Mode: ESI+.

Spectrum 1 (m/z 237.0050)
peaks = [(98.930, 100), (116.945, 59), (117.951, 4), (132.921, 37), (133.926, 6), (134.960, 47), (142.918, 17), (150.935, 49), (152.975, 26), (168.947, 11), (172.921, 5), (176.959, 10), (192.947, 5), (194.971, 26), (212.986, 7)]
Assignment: Reads as inorganic or metal-containing ion. Confidence 0.80. RT 8 s.

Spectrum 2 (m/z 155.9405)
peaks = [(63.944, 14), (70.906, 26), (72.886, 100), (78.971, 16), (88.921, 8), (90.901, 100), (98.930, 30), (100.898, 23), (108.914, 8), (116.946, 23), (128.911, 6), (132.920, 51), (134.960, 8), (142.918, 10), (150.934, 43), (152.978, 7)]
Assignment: Reads as inorganic or metal-containing ion. Confidence 0.80. RT 9 s.

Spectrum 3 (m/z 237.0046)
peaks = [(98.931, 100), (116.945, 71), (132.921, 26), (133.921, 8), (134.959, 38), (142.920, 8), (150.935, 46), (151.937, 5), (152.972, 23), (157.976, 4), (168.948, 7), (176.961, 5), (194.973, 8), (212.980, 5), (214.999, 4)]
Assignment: Reads as inorganic or metal-containing ion. Confidence 0.80. RT 10 s.

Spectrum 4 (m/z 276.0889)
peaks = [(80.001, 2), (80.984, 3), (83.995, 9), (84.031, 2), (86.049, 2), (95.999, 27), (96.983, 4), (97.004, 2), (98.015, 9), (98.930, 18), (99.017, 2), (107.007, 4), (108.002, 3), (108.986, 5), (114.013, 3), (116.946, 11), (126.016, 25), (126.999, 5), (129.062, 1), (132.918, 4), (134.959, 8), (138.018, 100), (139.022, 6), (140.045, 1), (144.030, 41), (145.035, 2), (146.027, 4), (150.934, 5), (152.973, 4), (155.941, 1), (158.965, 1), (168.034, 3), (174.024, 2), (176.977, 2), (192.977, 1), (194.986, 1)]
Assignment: Tentative formulas, best first: C9H19NNaO5S+ 0.10. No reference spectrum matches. RT 31 s.

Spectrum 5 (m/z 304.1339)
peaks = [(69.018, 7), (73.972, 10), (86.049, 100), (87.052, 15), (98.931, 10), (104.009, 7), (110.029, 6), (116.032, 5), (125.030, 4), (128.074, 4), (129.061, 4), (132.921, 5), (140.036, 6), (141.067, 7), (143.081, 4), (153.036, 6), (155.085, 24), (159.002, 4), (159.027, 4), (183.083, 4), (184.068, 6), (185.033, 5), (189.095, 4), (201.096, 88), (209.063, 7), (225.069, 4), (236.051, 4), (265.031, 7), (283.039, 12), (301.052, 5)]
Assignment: Tentative formulas, best first: C12H22N3O4S+ 0.09. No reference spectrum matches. RT 35 s.

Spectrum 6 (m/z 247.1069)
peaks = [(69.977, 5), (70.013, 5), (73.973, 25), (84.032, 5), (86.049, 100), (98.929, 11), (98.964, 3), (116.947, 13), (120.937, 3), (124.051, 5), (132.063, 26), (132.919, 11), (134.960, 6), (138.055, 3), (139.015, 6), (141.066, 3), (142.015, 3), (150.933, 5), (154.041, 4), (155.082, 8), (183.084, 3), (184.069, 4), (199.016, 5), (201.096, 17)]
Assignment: Tentative formulas, best first: C13H15N2O3+ 0.10. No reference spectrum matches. RT 40 s.

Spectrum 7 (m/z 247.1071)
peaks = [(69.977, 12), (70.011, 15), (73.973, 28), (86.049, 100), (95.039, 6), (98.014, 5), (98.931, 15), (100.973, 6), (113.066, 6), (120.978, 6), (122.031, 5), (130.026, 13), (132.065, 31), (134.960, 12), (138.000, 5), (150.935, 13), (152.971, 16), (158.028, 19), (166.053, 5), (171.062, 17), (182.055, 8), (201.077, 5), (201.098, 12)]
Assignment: Tentative formulas, best first: C13H15N2O3+ 0.33. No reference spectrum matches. RT 48 s.

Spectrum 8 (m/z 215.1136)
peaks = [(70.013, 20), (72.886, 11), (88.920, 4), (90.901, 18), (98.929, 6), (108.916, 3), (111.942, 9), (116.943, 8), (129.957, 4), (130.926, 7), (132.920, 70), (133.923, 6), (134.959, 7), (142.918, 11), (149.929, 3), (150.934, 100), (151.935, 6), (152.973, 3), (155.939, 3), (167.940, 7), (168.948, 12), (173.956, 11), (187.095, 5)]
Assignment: Reads as inorganic or metal-containing ion. Confidence 0.80. RT 52 s.

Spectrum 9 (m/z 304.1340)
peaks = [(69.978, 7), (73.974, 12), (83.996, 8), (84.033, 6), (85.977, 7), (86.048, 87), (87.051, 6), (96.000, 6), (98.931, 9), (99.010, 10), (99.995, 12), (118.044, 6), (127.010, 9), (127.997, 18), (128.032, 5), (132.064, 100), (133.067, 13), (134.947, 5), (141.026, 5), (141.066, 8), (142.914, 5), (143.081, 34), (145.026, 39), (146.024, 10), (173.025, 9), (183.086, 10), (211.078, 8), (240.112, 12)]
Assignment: Tentative formulas, best first: C12H22N3O4S+ 0.16. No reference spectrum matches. RT 54 s.

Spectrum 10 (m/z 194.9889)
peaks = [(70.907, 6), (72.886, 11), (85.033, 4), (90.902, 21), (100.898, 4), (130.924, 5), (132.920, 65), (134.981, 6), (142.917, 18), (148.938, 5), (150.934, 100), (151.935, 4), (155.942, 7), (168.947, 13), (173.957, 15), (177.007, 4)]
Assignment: Reads as inorganic or metal-containing ion. Confidence 0.80. RT 54 s.

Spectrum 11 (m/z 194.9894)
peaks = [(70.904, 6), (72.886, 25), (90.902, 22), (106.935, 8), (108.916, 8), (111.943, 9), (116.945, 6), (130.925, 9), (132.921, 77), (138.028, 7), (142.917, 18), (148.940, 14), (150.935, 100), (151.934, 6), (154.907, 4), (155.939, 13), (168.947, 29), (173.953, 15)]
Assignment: Reads as inorganic or metal-containing ion. Confidence 0.80. RT 65 s.

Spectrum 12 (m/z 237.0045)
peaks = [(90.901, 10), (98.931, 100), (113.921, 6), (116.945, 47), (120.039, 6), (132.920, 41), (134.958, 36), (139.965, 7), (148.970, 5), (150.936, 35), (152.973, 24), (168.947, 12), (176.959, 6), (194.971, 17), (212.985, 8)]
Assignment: Reads as inorganic or metal-containing ion. Confidence 0.80. RT 67 s.

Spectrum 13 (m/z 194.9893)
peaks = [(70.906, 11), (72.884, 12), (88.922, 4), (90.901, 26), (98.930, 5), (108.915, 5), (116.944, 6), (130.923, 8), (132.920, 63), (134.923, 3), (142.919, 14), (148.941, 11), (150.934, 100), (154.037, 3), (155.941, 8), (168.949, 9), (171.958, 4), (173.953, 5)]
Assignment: Reads as inorganic or metal-containing ion. Confidence 0.80. RT 70 s.

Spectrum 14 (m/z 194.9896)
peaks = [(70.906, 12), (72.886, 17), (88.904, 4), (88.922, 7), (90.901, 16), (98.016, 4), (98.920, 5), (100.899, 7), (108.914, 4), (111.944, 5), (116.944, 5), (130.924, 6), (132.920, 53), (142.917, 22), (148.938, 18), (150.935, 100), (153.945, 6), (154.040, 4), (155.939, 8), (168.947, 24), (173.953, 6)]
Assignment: Reads as inorganic or metal-containing ion. Confidence 0.80. RT 72 s.

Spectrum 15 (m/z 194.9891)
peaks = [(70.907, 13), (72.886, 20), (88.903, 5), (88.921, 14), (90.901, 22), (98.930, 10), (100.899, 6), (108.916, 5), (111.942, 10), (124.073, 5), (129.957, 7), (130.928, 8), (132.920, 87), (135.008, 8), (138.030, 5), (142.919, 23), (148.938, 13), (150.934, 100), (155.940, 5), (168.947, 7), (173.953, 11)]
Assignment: Reads as inorganic or metal-containing ion. Confidence 0.80. RT 74 s.

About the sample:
Organism or sample type: Photobacterium galatheae
Acquired on: impact HD
Sample: setting: growth temperature 30 C; extract: water; medium: DSMZ medium 830; strain: DSM 100496
Title: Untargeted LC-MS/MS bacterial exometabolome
Keywords: Natural products
Accession: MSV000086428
